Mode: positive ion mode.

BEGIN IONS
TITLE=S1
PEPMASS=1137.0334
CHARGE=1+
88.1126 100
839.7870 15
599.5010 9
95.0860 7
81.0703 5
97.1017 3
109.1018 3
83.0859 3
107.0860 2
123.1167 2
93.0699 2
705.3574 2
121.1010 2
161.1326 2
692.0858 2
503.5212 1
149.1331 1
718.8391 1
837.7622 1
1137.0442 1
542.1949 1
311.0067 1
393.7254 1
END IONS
Low-mass fragments fit 95.0860 C7H11+, 88.1126 C5H14N+, 81.0703 C6H9+. Formula: undetermined. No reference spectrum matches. RT 1016 s.

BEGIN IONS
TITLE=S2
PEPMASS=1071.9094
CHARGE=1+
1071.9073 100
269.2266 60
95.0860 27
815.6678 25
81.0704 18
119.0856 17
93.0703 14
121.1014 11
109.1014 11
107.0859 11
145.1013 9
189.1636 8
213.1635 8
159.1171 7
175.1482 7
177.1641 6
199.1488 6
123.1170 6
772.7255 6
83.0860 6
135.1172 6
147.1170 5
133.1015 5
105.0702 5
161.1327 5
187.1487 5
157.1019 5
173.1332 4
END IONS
Tentative composition C72H120NaO4+. RT 996 s.
Candidates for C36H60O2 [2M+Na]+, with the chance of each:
VAE 16:0, CCCCCCCCCCCCCCCC(=O)OCC=C(C)C=CC=C(C)C=CC1=C(C)CCCC1(C)C: 30%
not listed: 70%
Fragment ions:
m/z 1071.9073 C72H120NaO4+ (precursor)
m/z 815.6678 C56H88NaO2+
m/z 269.2266 C20H29+
m/z 213.1635 C16H21+
m/z 199.1488 C15H19+
m/z 189.1636 C14H21+
m/z 187.1487 C14H19+
m/z 177.1641 C13H21+
m/z 175.1482 C13H19+
m/z 173.1332 C13H17+
m/z 161.1327 C12H17+
m/z 159.1171 C12H15+
m/z 157.1019 C12H13+
m/z 147.1170 C11H15+
m/z 145.1013 C11H13+
m/z 135.1172 C10H15+
m/z 133.1015 C10H13+
m/z 123.1170 C9H15+
m/z 121.1014 C9H13+
m/z 119.0856 C9H11+
m/z 109.1014 C8H13+
m/z 107.0859 C8H11+
m/z 105.0702 C8H9+
m/z 95.0860 C7H11+
m/z 93.0703 C7H9+
m/z 83.0860 C6H11+
m/z 81.0704 C6H9+

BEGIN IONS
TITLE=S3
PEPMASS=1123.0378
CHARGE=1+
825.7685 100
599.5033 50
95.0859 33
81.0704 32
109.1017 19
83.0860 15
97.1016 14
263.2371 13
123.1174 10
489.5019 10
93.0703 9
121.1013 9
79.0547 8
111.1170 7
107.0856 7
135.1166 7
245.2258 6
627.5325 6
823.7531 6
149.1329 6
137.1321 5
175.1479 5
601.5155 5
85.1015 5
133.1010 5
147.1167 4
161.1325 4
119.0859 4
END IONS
Tentative composition C73H136NO6+. RT 1000 s.
Fragment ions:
m/z 825.7685 C55H101O4+
m/z 823.7531 C55H99O4+
m/z 263.2371 C18H31O+
m/z 175.1479 C13H19+
m/z 161.1325 C12H17+
m/z 149.1329 C11H17+
m/z 147.1167 C11H15+
m/z 137.1321 C10H17+
m/z 135.1166 C10H15+
m/z 133.1010 C10H13+
m/z 123.1174 C9H15+
m/z 121.1013 C9H13+
m/z 119.0859 C9H11+
m/z 111.1170 C8H15+
m/z 109.1017 C8H13+
m/z 107.0856 C8H11+
m/z 97.1016 C7H13+
m/z 95.0859 C7H11+
m/z 93.0703 C7H9+
m/z 85.1015 C6H13+
m/z 83.0860 C6H11+
m/z 81.0704 C6H9+
m/z 79.0547 C6H7+

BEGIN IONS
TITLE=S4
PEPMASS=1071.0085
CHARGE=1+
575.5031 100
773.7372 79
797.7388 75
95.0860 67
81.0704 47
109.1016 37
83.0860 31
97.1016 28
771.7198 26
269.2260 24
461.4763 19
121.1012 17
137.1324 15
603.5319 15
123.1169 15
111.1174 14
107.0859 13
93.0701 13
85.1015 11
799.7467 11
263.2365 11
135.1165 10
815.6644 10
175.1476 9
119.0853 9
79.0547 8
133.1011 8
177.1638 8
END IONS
Tentative composition C69H132NO6+. RT 1000 s.
Fragment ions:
m/z 799.7467 C52H97NO4+•
m/z 797.7388 C53H97O4+
m/z 773.7372 C51H97O4+
m/z 177.1638 C13H21+
m/z 137.1324 C10H17+
m/z 135.1165 C10H15+
m/z 133.1011 C10H13+
m/z 123.1169 C9H15+
m/z 121.1012 C9H13+
m/z 119.0853 C9H11+
m/z 111.1174 C8H15+
m/z 109.1016 C8H13+
m/z 107.0859 C8H11+
m/z 97.1016 C7H13+
m/z 95.0860 C7H11+
m/z 93.0701 C7H9+
m/z 85.1015 C6H13+
m/z 83.0860 C6H11+
m/z 81.0704 C6H9+
m/z 79.0547 C6H7+

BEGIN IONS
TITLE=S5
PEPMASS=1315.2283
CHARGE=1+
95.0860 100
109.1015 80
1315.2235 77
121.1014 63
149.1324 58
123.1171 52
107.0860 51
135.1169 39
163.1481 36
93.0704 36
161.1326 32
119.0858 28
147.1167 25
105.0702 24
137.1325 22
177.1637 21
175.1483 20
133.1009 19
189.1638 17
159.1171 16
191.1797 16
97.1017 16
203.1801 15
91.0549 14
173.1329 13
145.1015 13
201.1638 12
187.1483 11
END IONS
Low-mass fragments fit 173.1329 C13H17+, 163.1481 C12H19+, 161.1326 C12H17+, 159.1171 C12H15+, 149.1324 C11H17+, 147.1167 C11H15+, 145.1015 C11H13+, 137.1325 C10H17+, 135.1169 C10H15+, 133.1009 C10H13+, 123.1171 C9H15+, 121.1014 C9H13+, 119.0858 C9H11+, 109.1015 C8H13+, 107.0860 C8H11+, 105.0702 C8H9+, 97.1017 C7H13+, 95.0860 C7H11+, 93.0704 C7H9+, 91.0549 C7H7+. Formula: undetermined. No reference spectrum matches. RT 1015 s.

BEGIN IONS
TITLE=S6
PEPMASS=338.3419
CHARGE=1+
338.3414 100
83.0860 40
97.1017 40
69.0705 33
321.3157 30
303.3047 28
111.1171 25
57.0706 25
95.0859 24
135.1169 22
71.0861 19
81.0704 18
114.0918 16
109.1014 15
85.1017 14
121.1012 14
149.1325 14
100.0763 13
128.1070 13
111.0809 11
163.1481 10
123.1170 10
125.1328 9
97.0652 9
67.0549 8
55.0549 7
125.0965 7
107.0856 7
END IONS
Likely formula C22H43NO ([M+H]+, ion C22H44NO+). Likely class: Fatty Acyls. RT 1003 s.
Fragment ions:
m/z 338.3414 C22H44NO+ (precursor)
m/z 321.3157 C22H41O+ loss of NH3
m/z 303.3047 C22H39+ loss of H2O + NH3
m/z 163.1481 C12H19+
m/z 149.1325 C11H17+
m/z 135.1169 C10H15+
m/z 128.1070 C7H14NO+
m/z 125.1328 C9H17+
m/z 125.0965 C8H13O+
m/z 123.1170 C9H15+
m/z 121.1012 C9H13+
m/z 114.0918 C6H12NO+
m/z 111.1171 C8H15+
m/z 111.0809 C7H11O+
m/z 109.1014 C8H13+
m/z 107.0856 C8H11+
m/z 100.0763 C5H10NO+
m/z 97.1017 C7H13+
m/z 97.0652 C6H9O+
m/z 95.0859 C7H11+
m/z 85.1017 C6H13+
m/z 83.0860 C6H11+
m/z 81.0704 C6H9+
m/z 71.0861 C5H11+
m/z 69.0705 C5H9+
m/z 67.0549 C5H7+
m/z 57.0706 C4H9+
m/z 55.0549 C4H7+

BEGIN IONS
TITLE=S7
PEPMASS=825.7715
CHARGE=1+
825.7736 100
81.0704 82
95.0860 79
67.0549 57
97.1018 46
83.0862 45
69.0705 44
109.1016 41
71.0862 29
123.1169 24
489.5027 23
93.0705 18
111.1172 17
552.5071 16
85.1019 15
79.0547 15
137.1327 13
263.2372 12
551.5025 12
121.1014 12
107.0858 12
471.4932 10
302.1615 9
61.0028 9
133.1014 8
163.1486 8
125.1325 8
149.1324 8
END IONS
Low-mass fragments fit 163.1486 C12H19+, 149.1324 C11H17+, 137.1327 C10H17+, 133.1014 C10H13+, 125.1325 C9H17+, 123.1169 C9H15+, 121.1014 C9H13+, 111.1172 C8H15+, 109.1016 C8H13+, 107.0858 C8H11+, 97.1018 C7H13+, 95.0860 C7H11+, 93.0705 C7H9+, 85.1019 C6H13+, 83.0862 C6H11+, 81.0704 C6H9+, 79.0547 C6H7+, 71.0862 C5H11+, 69.0705 C5H9+, 67.0549 C5H7+. Formula: undetermined. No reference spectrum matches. RT 1003 s.

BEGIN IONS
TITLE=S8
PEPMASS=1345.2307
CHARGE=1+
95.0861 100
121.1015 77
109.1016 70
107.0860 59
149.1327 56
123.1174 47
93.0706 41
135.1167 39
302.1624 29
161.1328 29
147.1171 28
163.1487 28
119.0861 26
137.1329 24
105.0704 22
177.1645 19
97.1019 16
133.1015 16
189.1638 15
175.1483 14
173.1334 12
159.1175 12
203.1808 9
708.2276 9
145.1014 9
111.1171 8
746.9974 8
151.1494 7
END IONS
Low-mass fragments fit 173.1334 C13H17+, 163.1487 C12H19+, 161.1328 C12H17+, 159.1175 C12H15+, 151.1494 C11H19+, 149.1327 C11H17+, 147.1171 C11H15+, 145.1014 C11H13+, 137.1329 C10H17+, 135.1167 C10H15+, 133.1015 C10H13+, 123.1174 C9H15+, 121.1015 C9H13+, 119.0861 C9H11+, 111.1171 C8H15+, 109.1016 C8H13+, 107.0860 C8H11+, 105.0704 C8H9+, 97.1019 C7H13+, 95.0861 C7H11+, 93.0706 C7H9+. Formula: undetermined. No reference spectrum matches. RT 1009 s.

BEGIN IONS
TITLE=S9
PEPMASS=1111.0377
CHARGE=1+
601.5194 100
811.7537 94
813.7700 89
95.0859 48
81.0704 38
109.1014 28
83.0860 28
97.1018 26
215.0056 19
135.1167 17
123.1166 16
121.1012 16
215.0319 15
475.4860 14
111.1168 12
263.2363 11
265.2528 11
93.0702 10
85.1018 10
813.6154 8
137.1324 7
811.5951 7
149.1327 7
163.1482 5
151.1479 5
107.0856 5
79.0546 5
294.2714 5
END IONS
Composition C72H136NO6+; not identified further. Likely class: Glycerolipids. RT 1012 s.
Fragment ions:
m/z 813.7700 C54H101O4+
m/z 811.7537 C54H99O4+
m/z 265.2528 C18H33O+
m/z 163.1482 C12H19+
m/z 151.1479 C11H19+
m/z 149.1327 C11H17+
m/z 137.1324 C10H17+
m/z 135.1167 C10H15+
m/z 123.1166 C9H15+
m/z 121.1012 C9H13+
m/z 111.1168 C8H15+
m/z 109.1014 C8H13+
m/z 107.0856 C8H11+
m/z 97.1018 C7H13+
m/z 95.0859 C7H11+
m/z 93.0702 C7H9+
m/z 85.1018 C6H13+
m/z 83.0860 C6H11+
m/z 81.0704 C6H9+
m/z 79.0546 C6H7+

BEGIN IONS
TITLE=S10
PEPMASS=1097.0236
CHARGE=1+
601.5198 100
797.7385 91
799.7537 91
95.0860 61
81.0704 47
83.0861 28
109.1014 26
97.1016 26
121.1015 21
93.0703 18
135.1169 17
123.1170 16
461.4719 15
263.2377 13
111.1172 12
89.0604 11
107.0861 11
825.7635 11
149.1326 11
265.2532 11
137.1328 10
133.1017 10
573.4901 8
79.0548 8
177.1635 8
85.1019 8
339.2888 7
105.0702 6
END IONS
Composition C71H134NO6+; not identified further. RT 999 s.
Fragment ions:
m/z 825.7635 C54H99NO4+•
m/z 799.7537 C53H99O4+
m/z 797.7385 C53H97O4+
m/z 461.4719 C32H61O+
m/z 265.2532 C18H33O+
m/z 263.2377 C18H31O+
m/z 177.1635 C13H21+
m/z 149.1326 C11H17+
m/z 137.1328 C10H17+
m/z 135.1169 C10H15+
m/z 133.1017 C10H13+
m/z 123.1170 C9H15+
m/z 121.1015 C9H13+
m/z 111.1172 C8H15+
m/z 109.1014 C8H13+
m/z 107.0861 C8H11+
m/z 105.0702 C8H9+
m/z 97.1016 C7H13+
m/z 95.0860 C7H11+
m/z 93.0703 C7H9+
m/z 85.1019 C6H13+
m/z 83.0861 C6H11+
m/z 81.0704 C6H9+
m/z 79.0548 C6H7+

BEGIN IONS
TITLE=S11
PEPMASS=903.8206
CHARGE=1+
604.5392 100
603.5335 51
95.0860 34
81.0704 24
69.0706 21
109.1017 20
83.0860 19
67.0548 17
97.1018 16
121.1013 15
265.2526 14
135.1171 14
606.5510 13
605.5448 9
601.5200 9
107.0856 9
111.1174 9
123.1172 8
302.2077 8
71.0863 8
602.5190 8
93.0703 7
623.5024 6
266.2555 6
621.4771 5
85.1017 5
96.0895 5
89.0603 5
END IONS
Composition C57H108NO6+; not identified further. Likely class: Glycerolipids. What was isolated is the M+1 isotope of that ion. RT 1010 s.

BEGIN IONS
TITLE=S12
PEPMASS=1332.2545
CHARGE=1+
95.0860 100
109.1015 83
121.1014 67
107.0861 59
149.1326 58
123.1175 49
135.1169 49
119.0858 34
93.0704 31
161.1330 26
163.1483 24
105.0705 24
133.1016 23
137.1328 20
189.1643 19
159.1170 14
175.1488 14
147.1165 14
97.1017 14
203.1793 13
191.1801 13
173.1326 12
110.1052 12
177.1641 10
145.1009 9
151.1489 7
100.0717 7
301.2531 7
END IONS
Low-mass fragments fit 173.1326 C13H17+, 163.1483 C12H19+, 161.1330 C12H17+, 159.1170 C12H15+, 151.1489 C11H19+, 149.1326 C11H17+, 145.1009 C11H13+, 137.1328 C10H17+, 135.1169 C10H15+, 133.1016 C10H13+, 123.1175 C9H15+, 121.1014 C9H13+, 119.0858 C9H11+, 109.1015 C8H13+, 107.0861 C8H11+, 105.0705 C8H9+, 97.1017 C7H13+, 95.0860 C7H11+, 93.0704 C7H9+. Formula: undetermined. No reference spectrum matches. RT 1020 s.

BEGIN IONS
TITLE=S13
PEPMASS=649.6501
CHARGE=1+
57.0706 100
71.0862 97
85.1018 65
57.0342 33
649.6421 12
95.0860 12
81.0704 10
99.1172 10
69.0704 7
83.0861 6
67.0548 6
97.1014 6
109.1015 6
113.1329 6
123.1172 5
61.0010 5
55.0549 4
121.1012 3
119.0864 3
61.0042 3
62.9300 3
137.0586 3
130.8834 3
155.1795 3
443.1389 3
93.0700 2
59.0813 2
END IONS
Tentative formulas, best first: C43H85O3+ (92% of fragment height). Top candidate: [M+H]+ of C43H84O3. If C43H85O3+: main product ions: 123.1172 C9H15+, 113.1329 C8H17+, 109.1015 C8H13+, 99.1172 C7H15+, 97.1014 C7H13+, 95.0860 C7H11+, 85.1018 C6H13+, 83.0861 C6H11+, 81.0704 C6H9+, 71.0862 C5H11+, 69.0704 C5H9+, 67.0548 C5H7+, 57.0706 C4H9+, 57.0342 C3H5O+. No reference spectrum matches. RT 1000 s.

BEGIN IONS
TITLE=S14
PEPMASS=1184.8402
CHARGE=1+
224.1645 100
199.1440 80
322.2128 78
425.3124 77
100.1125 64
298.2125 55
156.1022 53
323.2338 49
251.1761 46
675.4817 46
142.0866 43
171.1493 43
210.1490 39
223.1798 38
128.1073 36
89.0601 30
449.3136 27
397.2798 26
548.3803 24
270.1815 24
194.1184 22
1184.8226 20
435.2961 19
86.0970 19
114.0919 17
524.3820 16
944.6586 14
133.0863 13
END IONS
[M+H]+ of C62H109N11O11; a weak lead is CC=CCC(C)C=C1C(=O)NC(CC)C(=O)N(C)CC(=O)N(C)C(CC(C)C)C(=O)NC(C(C)C)C(=O)N(C)C(CC(C)C)C(=O)NC(C)C(=O)NC(C)C(=O)N(C)C(CC(C)C)C(=O)N(C)C(CC(C)C)C(=O)N(C)C(C(C)C)C(=O)N1C or something close to it. RT 1003 s.
Candidates, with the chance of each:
CC=CCC(C)C=C1C(=O)NC(CC)C(=O)N(C)CC(=O)N(C)C(CC(C)C)C(=O)NC(C(C)C)C(=O)N(C)C(CC(C)C)C(=O)NC(C)C(=O)NC(C)C(=O)N(C)C(CC(C)C)C(=O)N(C)C(CC(C)C)C(=O)N(C)C(C(C)C)C(=O)N1C as [M+H]+: 21%
CC=CCC(C)C1CC(C)C2C(=O)N(C)C1C(=O)NC(CC)C(=O)N(C)CC(=O)N(C)C(CC(C)C)C(=O)NC(C(C)C)C(=O)N(C)C(CC(C)C)C(=O)NC(C)C(=O)NC(C)C(=O)N(C)C(CC(C)C)C(=O)N(C)C(CC(C)C)C(=O)N2C as [M+H]+: 5%
Isocyclosporin A, CC=CCC(C)C1OC(=O)C(C(C)C)N(C)C(=O)C(CC(C)C)N(C)C(=O)C(CC(C)C)N(C)C(=O)C(C)NC(=O)C(C)NC(=O)C(CC(C)C)N(C)C(=O)C(C(C)C)NC(=O)C(CC(C)C)N(C)C(=O)CN(C)C(=O)C(CC)NC(=O)C1NC as [M+H-H2O]+: 3%
not listed: 71%
Fragment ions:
m/z 323.2338 C18H31N2O3+
m/z 322.2128 C17H28N3O3+
m/z 270.1815 C13H24N3O3+
m/z 251.1761 C14H23N2O2+
m/z 224.1645 C13H22NO2+
m/z 223.1798 C11H21N5+•
m/z 210.1490 C12H20NO2+
m/z 199.1440 C10H19N2O2+
m/z 194.1184 C11H16NO2+
m/z 171.1493 C9H19N2O+
m/z 156.1022 C8H14NO2+
m/z 142.0866 C7H12NO2+
m/z 128.1073 C7H14NO+
m/z 114.0919 C6H12NO+
m/z 100.1125 C6H14N+
m/z 86.0970 C5H12N+

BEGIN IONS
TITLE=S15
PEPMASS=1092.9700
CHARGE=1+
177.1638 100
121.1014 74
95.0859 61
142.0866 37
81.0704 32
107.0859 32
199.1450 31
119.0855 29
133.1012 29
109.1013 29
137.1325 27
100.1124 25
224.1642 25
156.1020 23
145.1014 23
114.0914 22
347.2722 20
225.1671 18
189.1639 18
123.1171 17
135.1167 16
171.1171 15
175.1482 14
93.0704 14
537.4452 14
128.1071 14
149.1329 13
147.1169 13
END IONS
Low-mass fragments fit 171.1171 C13H15+, 149.1329 C11H17+, 147.1169 C11H15+, 145.1014 C11H13+, 142.0866 C7H12NO2+, 137.1325 C10H17+, 135.1167 C10H15+, 133.1012 C10H13+, 123.1171 C9H15+, 121.1014 C9H13+, 119.0855 C9H11+, 109.1013 C8H13+, 107.0859 C8H11+, 100.1124 C6H14N+, 95.0859 C7H11+, 93.0704 C7H9+, 81.0704 C6H9+. Formula: undetermined. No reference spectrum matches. RT 1019 s.

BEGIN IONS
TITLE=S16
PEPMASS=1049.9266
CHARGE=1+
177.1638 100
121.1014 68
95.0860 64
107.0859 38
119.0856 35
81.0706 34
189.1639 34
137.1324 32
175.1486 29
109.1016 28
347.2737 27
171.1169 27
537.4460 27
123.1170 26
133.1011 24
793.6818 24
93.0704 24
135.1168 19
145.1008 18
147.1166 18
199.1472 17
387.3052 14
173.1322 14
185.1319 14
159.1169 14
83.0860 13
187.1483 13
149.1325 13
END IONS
Low-mass fragments fit 171.1169 C13H15+, 159.1169 C12H15+, 149.1325 C11H17+, 147.1166 C11H15+, 137.1324 C10H17+, 135.1168 C10H15+, 133.1011 C10H13+, 123.1170 C9H15+, 121.1014 C9H13+, 119.0856 C9H11+, 109.1016 C8H13+, 107.0859 C8H11+, 95.0860 C7H11+, 93.0704 C7H9+, 83.0860 C6H11+, 81.0706 C6H9+. Formula: undetermined. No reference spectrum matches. RT 1016 s.

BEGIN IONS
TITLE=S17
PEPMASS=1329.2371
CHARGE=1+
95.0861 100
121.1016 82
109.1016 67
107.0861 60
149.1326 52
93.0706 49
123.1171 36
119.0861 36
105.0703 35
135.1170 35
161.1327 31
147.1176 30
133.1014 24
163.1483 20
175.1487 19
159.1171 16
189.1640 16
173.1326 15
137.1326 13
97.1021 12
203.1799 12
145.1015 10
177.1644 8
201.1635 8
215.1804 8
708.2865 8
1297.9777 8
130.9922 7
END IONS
Low-mass fragments fit 173.1326 C13H17+, 163.1483 C12H19+, 161.1327 C12H17+, 159.1171 C12H15+, 149.1326 C11H17+, 147.1176 C11H15+, 145.1015 C11H13+, 137.1326 C10H17+, 135.1170 C10H15+, 133.1014 C10H13+, 123.1171 C9H15+, 121.1016 C9H13+, 119.0861 C9H11+, 109.1016 C8H13+, 107.0861 C8H11+, 105.0703 C8H9+, 97.1021 C7H13+, 95.0861 C7H11+, 93.0706 C7H9+. Formula: undetermined. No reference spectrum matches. RT 1009 s.

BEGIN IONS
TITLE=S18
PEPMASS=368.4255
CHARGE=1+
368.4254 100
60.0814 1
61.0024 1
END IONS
[M]+ of C25H54N; a weak lead is docosyl(trimethyl)azanium, CCCCCCCCCCCCCCCCCCCCCC[N+](C)(C)C or something close to it. Likely class: Organonitrogen compounds. RT 1019 s.
Candidates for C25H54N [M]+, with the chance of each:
docosyl(trimethyl)azanium, CCCCCCCCCCCCCCCCCCCCCC[N+](C)(C)C: 34%
not listed: 66%
Fragment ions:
m/z 368.4254 C25H54N+ (precursor)
m/z 60.0814 C3H10N+

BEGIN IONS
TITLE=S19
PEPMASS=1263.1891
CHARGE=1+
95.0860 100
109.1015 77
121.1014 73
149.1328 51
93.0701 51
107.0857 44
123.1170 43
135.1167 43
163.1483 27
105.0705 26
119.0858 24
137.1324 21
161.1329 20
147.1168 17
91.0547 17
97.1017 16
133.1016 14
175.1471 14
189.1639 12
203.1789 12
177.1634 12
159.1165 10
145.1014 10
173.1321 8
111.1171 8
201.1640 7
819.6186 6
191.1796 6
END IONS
Tentative composition C90H152NO+. This ion alone may not settle the call. RT 1005 s.
Fragment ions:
m/z 201.1640 C15H21+
m/z 191.1796 C14H23+
m/z 189.1639 C14H21+
m/z 163.1483 C12H19+
m/z 161.1329 C12H17+
m/z 159.1165 C12H15+
m/z 149.1328 C11H17+
m/z 147.1168 C11H15+
m/z 145.1014 C11H13+
m/z 137.1324 C10H17+
m/z 135.1167 C10H15+
m/z 133.1016 C10H13+
m/z 123.1170 C9H15+
m/z 121.1014 C9H13+
m/z 119.0858 C9H11+
m/z 111.1171 C8H15+
m/z 109.1015 C8H13+
m/z 107.0857 C8H11+
m/z 105.0705 C8H9+
m/z 97.1017 C7H13+
m/z 95.0860 C7H11+
m/z 93.0701 C7H9+
m/z 91.0547 C7H7+

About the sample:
Organism: Mus musculus
Instrument: Thermo Q Exactive HF-X Orbitrap
Study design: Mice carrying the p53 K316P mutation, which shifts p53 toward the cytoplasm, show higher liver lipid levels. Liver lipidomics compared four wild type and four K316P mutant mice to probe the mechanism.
Material: liver
Extract: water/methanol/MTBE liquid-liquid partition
Genotype: wild type
Strain: C57BL/6J
Method: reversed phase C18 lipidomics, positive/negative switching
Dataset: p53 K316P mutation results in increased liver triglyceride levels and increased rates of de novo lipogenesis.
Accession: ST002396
